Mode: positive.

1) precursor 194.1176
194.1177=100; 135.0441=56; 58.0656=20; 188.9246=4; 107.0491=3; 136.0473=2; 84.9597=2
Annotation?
[M]+ of C11H16NO2; best candidate, uncertain: (4-carboxyphenyl)methyl-trimethylazanium, C[N+](C)(C)Cc1ccc(C(=O)O)cc1. Elutes at 3 s.
Candidates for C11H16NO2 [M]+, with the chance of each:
  (4-carboxyphenyl)methyl-trimethylazanium, C[N+](C)(C)Cc1ccc(C(=O)O)cc1, p=57%
  (3-carboxyphenyl)methyl-trimethylazanium, C[N+](C)(C)Cc1cccc(C(=O)O)c1, p=6%
  other, p=37%
Fragment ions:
  194.1177 = C11H16NO2+ precursor
  135.0441 = C8H7O2+ (loss of C3H9N)
  107.0491 = C7H7O+ (loss of C4H9NO)
  58.0656 = C3H8N+

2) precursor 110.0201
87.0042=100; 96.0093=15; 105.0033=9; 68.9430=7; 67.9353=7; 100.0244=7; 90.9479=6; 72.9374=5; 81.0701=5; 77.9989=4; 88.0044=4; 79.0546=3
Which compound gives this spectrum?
Probably not a sample metabolite as such: magnesium adduct ion, MgC2H4N3O+. Elutes at 3 s.

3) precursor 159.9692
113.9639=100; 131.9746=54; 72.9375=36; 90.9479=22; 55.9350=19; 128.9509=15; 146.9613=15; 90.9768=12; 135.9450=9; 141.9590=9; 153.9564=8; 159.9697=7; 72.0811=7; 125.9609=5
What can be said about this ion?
Reads as inorganic or metal-containing ion. Elutes at 12 s.

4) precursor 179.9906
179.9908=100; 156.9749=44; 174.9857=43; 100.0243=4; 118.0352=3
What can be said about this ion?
Reads as inorganic or metal-containing ion. Elutes at 13 s.

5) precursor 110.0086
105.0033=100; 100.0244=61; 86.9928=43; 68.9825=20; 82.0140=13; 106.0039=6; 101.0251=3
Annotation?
Probably not a sample metabolite as such: magnesium adduct ion, MgC3H4NO2+. Elutes at 14 s.

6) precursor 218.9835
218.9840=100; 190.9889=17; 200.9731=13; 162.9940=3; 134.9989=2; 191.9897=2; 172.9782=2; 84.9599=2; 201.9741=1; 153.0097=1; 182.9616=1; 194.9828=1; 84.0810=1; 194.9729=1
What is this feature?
Tentative composition C7H4N2NaO3S+. The call may need more than this one scan. Elutes at 14 s.
Fragment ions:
  218.9840 = C7H4N2NaO3S+ precursor
  190.9889 = C6H4N2NaO2S+ (loss of CO)
  162.9940 = C5H4N2NaOS+ (loss of C2O2)
  134.9989 = C4H4N2NaS+ (loss of C3O3)

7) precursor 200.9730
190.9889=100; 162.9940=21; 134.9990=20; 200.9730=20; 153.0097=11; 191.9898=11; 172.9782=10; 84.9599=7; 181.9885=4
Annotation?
Probably not a sample metabolite as such: calcium adduct ion, CaC8H3NO3+. Elutes at 14 s.

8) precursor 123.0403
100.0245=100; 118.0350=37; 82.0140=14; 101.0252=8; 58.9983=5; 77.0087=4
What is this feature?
Probably not a sample metabolite as such: magnesium adduct ion, MgC4H7N2O+. Elutes at 14 s.

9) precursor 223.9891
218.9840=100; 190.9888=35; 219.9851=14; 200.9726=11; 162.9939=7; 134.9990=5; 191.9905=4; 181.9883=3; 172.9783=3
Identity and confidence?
Reads as metal adduct ion. Elutes at 14 s.

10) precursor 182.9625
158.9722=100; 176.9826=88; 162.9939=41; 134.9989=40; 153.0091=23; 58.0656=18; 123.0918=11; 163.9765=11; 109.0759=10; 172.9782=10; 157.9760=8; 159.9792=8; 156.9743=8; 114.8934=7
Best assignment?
Unassigned. Elutes at 15 s.

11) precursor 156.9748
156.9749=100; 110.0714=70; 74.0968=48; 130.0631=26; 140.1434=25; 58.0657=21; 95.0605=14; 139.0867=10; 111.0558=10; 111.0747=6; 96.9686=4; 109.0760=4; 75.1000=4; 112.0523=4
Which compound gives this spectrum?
No confident match or formula. Elutes at 15 s.

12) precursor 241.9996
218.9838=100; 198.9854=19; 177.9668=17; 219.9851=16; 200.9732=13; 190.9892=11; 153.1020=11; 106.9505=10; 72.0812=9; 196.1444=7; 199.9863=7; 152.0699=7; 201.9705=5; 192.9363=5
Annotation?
Reads as inorganic or metal-containing ion. Elutes at 15 s.

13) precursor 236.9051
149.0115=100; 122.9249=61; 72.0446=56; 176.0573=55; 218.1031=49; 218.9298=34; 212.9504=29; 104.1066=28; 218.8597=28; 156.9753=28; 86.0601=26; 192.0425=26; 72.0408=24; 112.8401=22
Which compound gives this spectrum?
Not annotated. Elutes at 15 s.

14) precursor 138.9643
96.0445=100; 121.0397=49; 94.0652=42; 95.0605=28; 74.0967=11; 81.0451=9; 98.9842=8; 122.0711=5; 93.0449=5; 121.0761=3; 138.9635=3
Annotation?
Unknown. Elutes at 16 s.

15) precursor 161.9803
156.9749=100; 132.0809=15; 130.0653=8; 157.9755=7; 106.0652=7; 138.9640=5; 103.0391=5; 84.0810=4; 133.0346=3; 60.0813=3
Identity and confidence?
No confident match or formula. Elutes at 16 s.

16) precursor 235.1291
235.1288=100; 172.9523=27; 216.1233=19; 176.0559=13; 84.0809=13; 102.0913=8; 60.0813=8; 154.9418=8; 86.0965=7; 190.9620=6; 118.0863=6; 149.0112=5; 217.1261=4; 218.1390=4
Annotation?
Tentative composition C9H19N2O5+. This ion alone may not settle the call. Elutes at 17 s.

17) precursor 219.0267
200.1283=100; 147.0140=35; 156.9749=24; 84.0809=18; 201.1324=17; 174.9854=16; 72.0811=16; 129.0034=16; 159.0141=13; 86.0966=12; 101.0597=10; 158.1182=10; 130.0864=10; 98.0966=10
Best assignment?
Unknown. Elutes at 17 s.

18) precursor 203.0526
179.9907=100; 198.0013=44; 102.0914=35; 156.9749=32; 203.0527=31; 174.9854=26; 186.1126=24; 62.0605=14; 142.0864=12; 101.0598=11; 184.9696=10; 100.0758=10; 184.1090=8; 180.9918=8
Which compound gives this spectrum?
Tentative composition C6H12NaO6+. This scan alone may not settle the call. Some main peaks are unassigned, so the spectrum may be mixed. Elutes at 18 s.

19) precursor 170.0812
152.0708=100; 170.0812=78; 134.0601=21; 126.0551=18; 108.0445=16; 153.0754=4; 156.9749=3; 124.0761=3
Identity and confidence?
Likely pyridoxine, Cc1ncc(CO)c(CO)c1O (C8H11NO3, [M+H]+). Elutes at 18 s.
Candidates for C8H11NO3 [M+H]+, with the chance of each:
  pyridoxine, Cc1ncc(CO)c(CO)c1O, p=80%
  other, p=20%
Fragment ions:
  170.0812 = C8H12NO3+ precursor
  152.0708 = C8H10NO2+ (loss of H2O)
  134.0601 = C8H8NO+ (loss of 2 H2O)
  126.0551 = C6H8NO2+ (loss of C2H4O)
  108.0445 = C6H6NO+ (loss of C2H6O2)

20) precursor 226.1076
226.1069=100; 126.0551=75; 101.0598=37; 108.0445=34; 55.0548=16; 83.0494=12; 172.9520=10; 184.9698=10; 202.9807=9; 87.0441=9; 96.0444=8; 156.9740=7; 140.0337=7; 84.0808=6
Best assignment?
C11H16NO4+; most likely C11H15NO4 as [M+H]+. No structure assigned. Elutes at 19 s.
Fragment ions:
  226.1069 = C11H16NO4+ precursor
  140.0337 = C6H6NO3+ (loss of C5H10O)
  126.0551 = C6H8NO2+
  108.0445 = C6H6NO+
  101.0598 = C5H9O2+
  96.0444 = C5H6NO+
  87.0441 = C4H7O2+
  84.0808 = C5H10N+
  83.0494 = C5H7O+
  55.0548 = C4H7+

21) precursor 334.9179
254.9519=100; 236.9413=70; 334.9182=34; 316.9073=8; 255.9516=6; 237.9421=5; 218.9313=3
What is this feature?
Reads as inorganic or metal-containing ion. Elutes at 19 s.

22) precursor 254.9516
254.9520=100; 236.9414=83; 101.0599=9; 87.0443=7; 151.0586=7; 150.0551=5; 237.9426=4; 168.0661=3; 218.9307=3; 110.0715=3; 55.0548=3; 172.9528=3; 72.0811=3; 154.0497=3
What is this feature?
Reads as inorganic or metal-containing ion. This scan alone may not settle the call. Elutes at 20 s.

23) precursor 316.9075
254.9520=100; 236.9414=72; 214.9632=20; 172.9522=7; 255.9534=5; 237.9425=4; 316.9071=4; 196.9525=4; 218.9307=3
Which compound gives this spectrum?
Reads as inorganic or metal-containing ion. Elutes at 20 s.

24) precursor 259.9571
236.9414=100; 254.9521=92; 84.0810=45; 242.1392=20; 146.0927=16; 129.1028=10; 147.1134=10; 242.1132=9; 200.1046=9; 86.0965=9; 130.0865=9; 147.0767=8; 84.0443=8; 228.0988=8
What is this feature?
Not annotated. Elutes at 20 s.

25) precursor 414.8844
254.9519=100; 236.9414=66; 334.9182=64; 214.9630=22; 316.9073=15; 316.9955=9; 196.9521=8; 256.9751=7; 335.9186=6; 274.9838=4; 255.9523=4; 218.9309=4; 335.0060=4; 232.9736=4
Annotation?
Reads as inorganic or metal-containing ion. Elutes at 21 s.

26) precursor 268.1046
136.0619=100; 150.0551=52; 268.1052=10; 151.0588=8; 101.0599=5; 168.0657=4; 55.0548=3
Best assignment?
Likely Adenosine, Nc1ncnc2c1ncn2C1OC(CO)C(O)C1O (C10H13N5O4, [M+H]+). Class: Purine nucleosides. Elutes at 22 s.
Candidates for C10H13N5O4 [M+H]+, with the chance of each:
  Adenosine, Nc1ncnc2c1ncn2C1OC(CO)C(O)C1O, p=76%
  other, p=24%
Fragment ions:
  268.1052 = C10H14N5O4+ precursor
  150.0551 = C8H8NO2+
  136.0619 = C5H6N5+ protonated adenine
  101.0599 = C5H9O2+

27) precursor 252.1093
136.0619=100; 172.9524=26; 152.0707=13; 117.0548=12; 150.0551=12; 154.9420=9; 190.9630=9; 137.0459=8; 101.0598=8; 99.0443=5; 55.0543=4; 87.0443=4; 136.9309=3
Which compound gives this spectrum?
[M+H]+ of C10H13N5O3; best candidate, uncertain: Deoxyadenosine, Nc1ncnc2c1ncn2C1CC(O)C(CO)O1. This scan alone may not settle the call. Elutes at 23 s.
Candidates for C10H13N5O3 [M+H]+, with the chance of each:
  Deoxyadenosine, Nc1ncnc2c1ncn2C1CC(O)C(CO)O1, p=62%
  other, p=38%
Fragment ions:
  152.0707 = C8H10NO2+
  150.0551 = C8H8NO2+
  137.0459 = C5H5N4O+
  136.0619 = C5H6N5+
  117.0548 = C5H9O3+
  101.0598 = C5H9O2+
  99.0443 = C5H7O2+

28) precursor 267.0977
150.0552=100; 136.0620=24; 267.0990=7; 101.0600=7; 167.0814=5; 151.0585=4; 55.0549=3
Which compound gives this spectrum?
By mass alone: 167.0814 C8H11N2O2+, 136.0620 C5H6N5+, 101.0600 C5H9O2+. Often a marker: 136.0620 (protonated adenine); isomers are possible. Candidate ion formulas, none certain: C12H15N2O5+, score 0.44. Elutes at 23 s.

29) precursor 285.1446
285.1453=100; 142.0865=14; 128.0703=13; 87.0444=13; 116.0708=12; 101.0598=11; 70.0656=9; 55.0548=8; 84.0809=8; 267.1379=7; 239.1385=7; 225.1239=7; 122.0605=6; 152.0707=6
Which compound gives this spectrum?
Tentative composition C13H21N2O5+. Class: Carboxylic acids and derivatives. This scan alone may not settle the call. Elutes at 24 s.
Fragment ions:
  285.1453 = C13H21N2O5+ precursor
  239.1385 = C12H19N2O3+ (loss of CH2O2)
  225.1239 = C11H17N2O3+ (loss of C2H4O2)
  152.0707 = C8H10NO2+
  142.0865 = C7H12NO2+
  128.0703 = C6H10NO2+
  122.0605 = C7H8NO+
  116.0708 = C5H10NO2+
  101.0598 = C5H9O2+
  87.0444 = C4H7O2+
  84.0809 = C5H10N+
  70.0656 = C4H8N+
  55.0548 = C4H7+

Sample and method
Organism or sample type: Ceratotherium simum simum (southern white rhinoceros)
Mass spectrometer: Q Exactive
Study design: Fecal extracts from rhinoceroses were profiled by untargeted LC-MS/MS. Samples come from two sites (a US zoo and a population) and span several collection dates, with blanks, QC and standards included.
Health: healthy
Extract: methanol-water (1:1)
Setting: zoo
Latitude and longitude as deposited: 32.88 N, 117.23 W
Sex: female
Method: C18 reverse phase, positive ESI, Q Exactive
Material: feces
Data set: SD Zoo - Rhino fecal samples 2019
